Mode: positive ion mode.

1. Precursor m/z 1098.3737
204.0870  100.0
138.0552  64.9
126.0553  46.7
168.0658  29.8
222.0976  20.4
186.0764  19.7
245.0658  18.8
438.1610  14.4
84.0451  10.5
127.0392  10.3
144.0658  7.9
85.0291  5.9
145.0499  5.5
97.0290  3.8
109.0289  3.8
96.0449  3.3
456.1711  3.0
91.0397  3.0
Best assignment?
Small ions: 144.0658 C6H10NO3+, 138.0552 C7H8NO2+, 127.0392 C6H7O3+, 126.0553 C6H8NO2+, 85.0291 C4H5O2+, 84.0451 C4H6NO+. Retention 2.4 min.

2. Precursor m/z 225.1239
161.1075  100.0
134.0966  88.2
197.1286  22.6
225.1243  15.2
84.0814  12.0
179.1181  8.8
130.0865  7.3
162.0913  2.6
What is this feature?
Tentatively 2-amino-6-(2-formylpyrrol-1-yl)hexanoic acid, NC(CCCCn1cccc1C=O)C(=O)O (C11H16N2O3, [M+H]+). Class: Carboxylic acids and derivatives. Retention 2.5 min.
Ranked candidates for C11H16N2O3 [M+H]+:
- 0.53 2-amino-6-(2-formylpyrrol-1-yl)hexanoic acid, NC(CCCCn1cccc1C=O)C(=O)O
- 0.47 something else
Peaks:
- m/z 225.1243 precursor
- m/z 197.1286 C10H17N2O2+
- m/z 179.1181 C10H15N2O+
- m/z 161.1075 C10H13N2+
- m/z 134.0966 C9H12N+
- m/z 130.0865 C6H12NO2+
- m/z 84.0814 C5H10N+

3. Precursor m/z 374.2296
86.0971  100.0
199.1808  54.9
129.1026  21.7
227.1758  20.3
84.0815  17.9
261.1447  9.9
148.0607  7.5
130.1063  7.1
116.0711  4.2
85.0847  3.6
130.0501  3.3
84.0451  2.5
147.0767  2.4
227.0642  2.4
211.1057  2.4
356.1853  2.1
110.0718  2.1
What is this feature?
[M+H]+ of C17H31N3O6; a weak lead is Ile-Ile-Glu, CCC(C)C(N)C(=O)NC(C(=O)NC(CCC(=O)O)C(=O)O)C(C)CC or something close to it. Retention 2.5 min.
Ranked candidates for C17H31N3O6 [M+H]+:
- 0.16 Ile-Ile-Glu, CCC(C)C(N)C(=O)NC(C(=O)NC(CCC(=O)O)C(=O)O)C(C)CC
- 0.10 Leu-Leu-Glu, CC(C)CC(N)C(=O)NC(CC(C)C)C(=O)NC(CCC(=O)O)C(=O)O
- 0.07 Ile-Leu-Glu, CCC(C)C(N)C(=O)NC(CC(C)C)C(=O)NC(CCC(=O)O)C(=O)O
- 0.05 Leu-Ile-Glu, CCC(C)C(NC(=O)C(N)CC(C)C)C(=O)NC(CCC(=O)O)C(=O)O
- 0.62 something else
Peaks:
- m/z 261.1447 C11H21N2O5+
- m/z 227.1758 C12H23N2O2+
- m/z 199.1808 C11H23N2O+
- m/z 148.0607 C5H10NO4+
- m/z 129.1026 C6H13N2O+
- m/z 116.0711 C5H10NO2+
- m/z 86.0971 C5H12N+
- m/z 84.0815 C5H10N+

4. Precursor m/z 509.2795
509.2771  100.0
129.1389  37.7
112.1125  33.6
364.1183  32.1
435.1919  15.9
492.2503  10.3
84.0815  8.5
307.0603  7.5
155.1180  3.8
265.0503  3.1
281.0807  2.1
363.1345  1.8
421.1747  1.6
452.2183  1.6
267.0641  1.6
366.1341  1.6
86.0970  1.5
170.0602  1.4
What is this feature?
Small ions: 129.1389 C7H17N2+, 112.1125 C7H14N+, 84.0815 C5H10N+. Possible markers: 84.0815 (lysine or pipecolate immonium). Retention 2.6 min.

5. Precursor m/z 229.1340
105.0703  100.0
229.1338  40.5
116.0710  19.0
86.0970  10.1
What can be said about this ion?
Best ion formula, uncertain: C14H17N2O+. Retention 2.6 min.
Peaks:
- m/z 229.1338 precursor
- m/z 105.0703 C8H9+
- m/z 86.0970 C5H12N+

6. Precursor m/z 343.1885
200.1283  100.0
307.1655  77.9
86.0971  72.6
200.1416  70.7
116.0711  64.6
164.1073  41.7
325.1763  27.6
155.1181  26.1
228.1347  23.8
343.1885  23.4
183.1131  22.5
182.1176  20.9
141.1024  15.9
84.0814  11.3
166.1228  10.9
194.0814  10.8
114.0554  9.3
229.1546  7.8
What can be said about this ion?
Best ion formula, uncertain: C17H23N6O2+. A better scan would help confirm this. Retention 2.6 min.
Ranked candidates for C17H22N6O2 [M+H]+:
- 0.10 NC(N)=NCCCC1NC(=O)C(Cc2c[nH]c3ccccc23)NC1=O
- 0.90 something else
Peaks:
- m/z 343.1885 precursor
- m/z 325.1763 C17H21N6O+
- m/z 183.1131 C9H15N2O2+
- m/z 182.1176 C10H16NO2+
- m/z 166.1228 C10H16NO+
- m/z 164.1073 C10H14NO+
- m/z 155.1181 C8H15N2O+
- m/z 141.1024 C7H13N2O+
- m/z 116.0711 C5H10NO2+
- m/z 114.0554 C5H8NO2+
- m/z 86.0971 C5H12N+
- m/z 84.0814 C5H10N+

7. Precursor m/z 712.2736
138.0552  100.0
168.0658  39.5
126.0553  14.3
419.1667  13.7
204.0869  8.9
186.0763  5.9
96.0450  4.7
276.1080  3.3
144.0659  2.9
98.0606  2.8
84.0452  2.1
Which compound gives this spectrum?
Ion C28H46N3O18+, likely [M+H]+ of C28H45N3O18; structure open. Retention 2.6 min.
Peaks:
- m/z 419.1667 C17H27N2O10+
- m/z 204.0869 C8H14NO5+
- m/z 186.0763 C8H12NO4+
- m/z 168.0658 C8H10NO3+
- m/z 138.0552 C7H8NO2+
- m/z 126.0553 C6H8NO2+
- m/z 96.0450 C5H6NO+

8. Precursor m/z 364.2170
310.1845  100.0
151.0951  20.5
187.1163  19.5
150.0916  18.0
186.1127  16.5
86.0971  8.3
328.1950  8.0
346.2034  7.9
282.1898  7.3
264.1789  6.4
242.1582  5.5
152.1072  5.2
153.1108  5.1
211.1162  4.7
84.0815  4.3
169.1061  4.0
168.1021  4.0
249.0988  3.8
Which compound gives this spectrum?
Mass differences fit 3 H2O to 310.1845. Small ions: 152.1072 C9H14NO+, 150.0916 C9H12NO+, 86.0971 C5H12N+. Retention 2.6 min.

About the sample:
Species: Mus musculus
MS platform: Q Exactive
Preparation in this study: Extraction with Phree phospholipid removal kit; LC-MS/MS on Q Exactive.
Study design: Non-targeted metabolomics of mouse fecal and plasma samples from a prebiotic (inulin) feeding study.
Material: feces
Extract: Phree phospholipid removal kit
Treatment: inulin prebiotic
Study: Plasma and Fecal Samples
